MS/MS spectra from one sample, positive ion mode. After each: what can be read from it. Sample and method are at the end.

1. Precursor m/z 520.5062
Top: m/z 256.2631 [C16H34NO+]
High: m/z 282.2787 [C18H36NO+]
Mid: m/z 284.2943 [C18H38NO+], 265.2523 [C18H33O+], 247.2418 [C18H31+], 254.2477 [C16H32NO+]
Best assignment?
Tentatively N-hexadecanoyloctadec-9-enamide, CCCCCCCCC=CCCCCCCCC(=O)NC(=O)CCCCCCCCCCCCCCC or a related isomer (C34H65NO2, [M+H]+). Likely class: Fatty Acyls. tR 62.6 min.
Candidates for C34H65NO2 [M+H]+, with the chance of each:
- N-hexadecanoyloctadec-9-enamide, CCCCCCCCC=CCCCCCCCC(=O)NC(=O)CCCCCCCCCCCCCCC, p=61%
- other, p=39%

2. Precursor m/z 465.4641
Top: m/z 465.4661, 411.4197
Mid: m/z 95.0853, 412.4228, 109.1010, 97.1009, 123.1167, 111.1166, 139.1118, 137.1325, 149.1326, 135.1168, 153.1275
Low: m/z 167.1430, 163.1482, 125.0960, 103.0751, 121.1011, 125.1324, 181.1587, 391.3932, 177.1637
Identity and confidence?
Tentative formulas, best first: C31H61O2+ (93% of fragment height). Assuming C31H61O2+: main product ions: 411.4197 C27H55O2+, 391.3932 C27H51O+, 181.1587 C12H21O+, 177.1637 C13H21+, 167.1430 C11H19O+, 163.1482 C12H19+, 153.1275 C10H17O+, 149.1326 C11H17+, 139.1118 C9H15O+, 137.1325 C10H17+, 135.1168 C10H15+, 125.1324 C9H17+, 125.0960 C8H13O+, 123.1167 C9H15+, 121.1011 C9H13+, 111.1166 C8H15+, 109.1010 C8H13+, 103.0751 C5H11O2+, 97.1009 C7H13+, 95.0853 C7H11+. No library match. tR 62.6 min.

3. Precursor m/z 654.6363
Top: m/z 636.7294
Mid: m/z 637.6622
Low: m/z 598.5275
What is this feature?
Ion formula C41H84NO4+; adduct and structure open. This scan alone may not settle the call. Some main peaks are unassigned, so the spectrum may be mixed. tR 62.7 min.

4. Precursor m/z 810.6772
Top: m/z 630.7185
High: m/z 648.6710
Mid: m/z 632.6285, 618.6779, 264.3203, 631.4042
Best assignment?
Ion formula probably C48H92NO8+. Some main peaks are unassigned, so the spectrum may be mixed. tR 62.7 min.

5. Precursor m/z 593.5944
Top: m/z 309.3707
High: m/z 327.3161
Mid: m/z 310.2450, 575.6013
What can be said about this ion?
Ion formula probably C38H77N2O2+. This scan alone may not settle the call. Some main peaks are unassigned, so the spectrum may be mixed. tR 62.8 min.

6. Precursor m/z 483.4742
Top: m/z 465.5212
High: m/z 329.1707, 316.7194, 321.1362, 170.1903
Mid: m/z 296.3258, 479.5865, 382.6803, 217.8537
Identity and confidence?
Ion formula C31H63O3+; adduct and structure open. This scan alone may not settle the call. tR 62.8 min.

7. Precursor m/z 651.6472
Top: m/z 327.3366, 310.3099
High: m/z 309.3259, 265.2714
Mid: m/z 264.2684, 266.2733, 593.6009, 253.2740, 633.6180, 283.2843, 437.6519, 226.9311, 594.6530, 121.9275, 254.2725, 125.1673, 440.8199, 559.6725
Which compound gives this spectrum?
Likely inorganic or metal-containing ion. This scan alone may not settle the call. tR 62.8 min.

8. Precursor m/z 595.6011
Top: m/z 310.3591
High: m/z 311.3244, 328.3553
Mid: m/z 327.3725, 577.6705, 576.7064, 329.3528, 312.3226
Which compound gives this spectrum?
Ion formula probably C38H77N2O2+. The selected precursor is its M+2 isotope peak. tR 62.9 min.

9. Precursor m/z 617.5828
Top: m/z 262.2528, 351.3365, 335.3306 [C23H43O+], 95.0852 [C7H11+]
High: m/z 334.3102, 109.1010 [C8H13+], 250.2525, 121.1009 [C9H13+], 263.2562, 135.1166 [C10H15+], 97.1009 [C7H13+], 279.2679 [C19H35O+], 123.1167 [C9H15+], 264.2681, 307.2993 [C21H39O+], 93.0696 [C7H9+]
Mid: m/z 107.0853 [C8H11+], 599.5731 [C41H75O2+ loss of H2O], 149.1324 [C11H17+], 280.2628, 111.1165 [C8H15+], 97.0645 [C6H9O+]
What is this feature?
Ion formula probably C41H77O3+. This scan alone may not settle the call. tR 63.2 min.

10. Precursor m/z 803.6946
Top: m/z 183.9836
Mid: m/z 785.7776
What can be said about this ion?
Ion formula C46H96N2O6P+; adduct and structure open. This scan alone may not settle the call. tR 63.3 min.

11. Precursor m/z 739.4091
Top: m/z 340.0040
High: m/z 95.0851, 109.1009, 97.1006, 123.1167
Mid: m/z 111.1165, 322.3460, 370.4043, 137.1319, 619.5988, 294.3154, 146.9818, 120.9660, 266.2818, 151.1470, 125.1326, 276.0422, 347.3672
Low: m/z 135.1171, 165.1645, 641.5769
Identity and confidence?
Low-mass fragments fit 137.1319 C10H17+, 125.1326 C9H17+, 123.1167 C9H15+, 111.1165 C8H15+, 109.1009 C8H13+, 97.1006 C7H13+, 95.0851 C7H11+. No confident formula. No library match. tR 63.3 min.

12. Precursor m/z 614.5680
Top: m/z 264.2681 [C18H34N+]
Mid: m/z 292.2995 [C20H38N+], 558.4130, 551.5948
Identity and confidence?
Ion formula C37H76NO5+; adduct and structure open. Likely class: Glycerolipids. This scan alone may not settle the call. tR 63.4 min.

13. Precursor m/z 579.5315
Top: m/z 579.5337 [C37H71O4+ (precursor)]
High: m/z 95.0852 [C7H11+]
Mid: m/z 109.1009 [C8H13+], 123.1167 [C9H15+], 97.1008 [C7H13+], 239.2367 [C16H31O+], 137.1324 [C10H17+], 267.2681 [C18H35O+], 111.1166 [C8H15+]
Low: m/z 151.1481 [C11H19+], 125.1323 [C9H17+], 221.2261 [C16H29+], 249.2572 [C18H33+], 165.1636 [C12H21+]
Which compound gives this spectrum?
Ion formula probably C37H71O4+. tR 63.4 min.

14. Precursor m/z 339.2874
Top: m/z 339.2889 [C21H39O3+ (precursor)]
Mid: m/z 121.1010 [C9H13+], 95.0851 [C7H11+], 135.1166 [C10H15+], 97.1008 [C7H13+], 109.1009 [C8H13+], 149.1323 [C11H17+], 265.2523 [C18H33O+ loss of C3H6O2]
Low: m/z 247.2417 [C18H31+ loss of C3H8O3], 111.1165 [C8H15+], 123.1166 [C9H15+], 107.0852 [C8H11+], 163.1480 [C12H19+], 93.0695 [C7H9+], 139.1117 [C9H15O+], 153.1273 [C10H17O+], 125.0959 [C8H13O+], 111.0802 [C7H11O+], 97.0643 [C6H9O+], 137.1324 [C10H17+], 151.1479 [C11H19+], 177.1637 [C13H21+]
Identity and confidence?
C21H39O3+; most likely C21H40O4 as [M+H-H2O]+. No structure assigned. tR 63.4 min.

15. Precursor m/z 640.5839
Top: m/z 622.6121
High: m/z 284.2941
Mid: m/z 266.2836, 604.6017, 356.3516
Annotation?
Ion formula C39H78NO5+; adduct and structure open. Some main peaks are unassigned, so the spectrum may be mixed. tR 63.5 min.

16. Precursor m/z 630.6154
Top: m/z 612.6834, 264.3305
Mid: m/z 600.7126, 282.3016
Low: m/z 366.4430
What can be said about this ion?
Ion formula C42H80NO2+; adduct and structure open. This scan alone may not settle the call. Some main peaks are unassigned, so the spectrum may be mixed. tR 63.7 min.

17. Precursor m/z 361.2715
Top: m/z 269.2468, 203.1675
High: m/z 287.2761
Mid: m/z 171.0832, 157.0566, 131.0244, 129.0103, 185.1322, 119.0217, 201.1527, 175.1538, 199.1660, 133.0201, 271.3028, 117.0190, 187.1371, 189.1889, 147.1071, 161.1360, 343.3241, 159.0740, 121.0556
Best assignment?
Ion formula probably C23H37O3+. tR 63.7 min.

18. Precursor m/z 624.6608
Top: m/z 624.6621 [C41H86NO2+ (precursor)]
Mid: m/z 606.6536 [C41H84NO+ loss of H2O], 352.3934 [C24H50N+], 312.3260 [C20H42NO+], 605.6428, 296.3311 [C20H42N+], 353.3965, 311.3135, 310.3103 [C20H40NO+], 368.3881 [C24H50NO+]
Low: m/z 367.3765, 297.3342, 588.6436 [C41H82N+ loss of 2 H2O], 356.3883 [C23H50NO+], 607.6575, 366.3729, 300.3262 [C19H42NO+], 298.3112 [C19H40NO+], 357.3919, 313.3297, 354.3984
What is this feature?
C41H86NO2+; most likely C41H85NO2 as [M+H]+. No structure assigned. tR 63.8 min.

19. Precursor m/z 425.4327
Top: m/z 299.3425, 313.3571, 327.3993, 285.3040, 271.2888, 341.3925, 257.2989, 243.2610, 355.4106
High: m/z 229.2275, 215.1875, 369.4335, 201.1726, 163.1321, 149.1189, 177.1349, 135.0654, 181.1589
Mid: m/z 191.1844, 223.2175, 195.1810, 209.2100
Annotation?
Ion formula probably C28H57O2+. Some main peaks are unassigned, so the spectrum may be mixed. tR 63.8 min.

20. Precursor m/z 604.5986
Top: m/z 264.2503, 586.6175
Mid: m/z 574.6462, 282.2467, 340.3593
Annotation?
Ion formula C40H78NO2+; adduct and structure open. This scan alone may not settle the call. Some main peaks are unassigned, so the spectrum may be mixed. tR 63.8 min.

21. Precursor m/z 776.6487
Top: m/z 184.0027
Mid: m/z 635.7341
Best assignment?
Ion formula C44H91NO7P+; adduct and structure open. This scan alone may not settle the call. tR 64.0 min.

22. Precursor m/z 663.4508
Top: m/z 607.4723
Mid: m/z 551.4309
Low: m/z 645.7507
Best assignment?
Ion formula C42H64O4P+; adduct and structure open. This scan alone may not settle the call. tR 64.1 min.

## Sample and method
Organism: Homo sapiens
Instrument: LTQ Orbitrap Velos
Preparation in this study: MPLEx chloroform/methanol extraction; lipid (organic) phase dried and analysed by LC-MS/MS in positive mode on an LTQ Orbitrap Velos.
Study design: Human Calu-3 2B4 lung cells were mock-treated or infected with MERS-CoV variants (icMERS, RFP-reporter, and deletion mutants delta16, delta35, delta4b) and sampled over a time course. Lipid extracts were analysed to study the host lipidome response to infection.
This injection: time: 18 hours; material: Calu-3 2B4 cells; method: lipidomics, positive mode; treatment: MERS-CoV delta35 mutant infection
Data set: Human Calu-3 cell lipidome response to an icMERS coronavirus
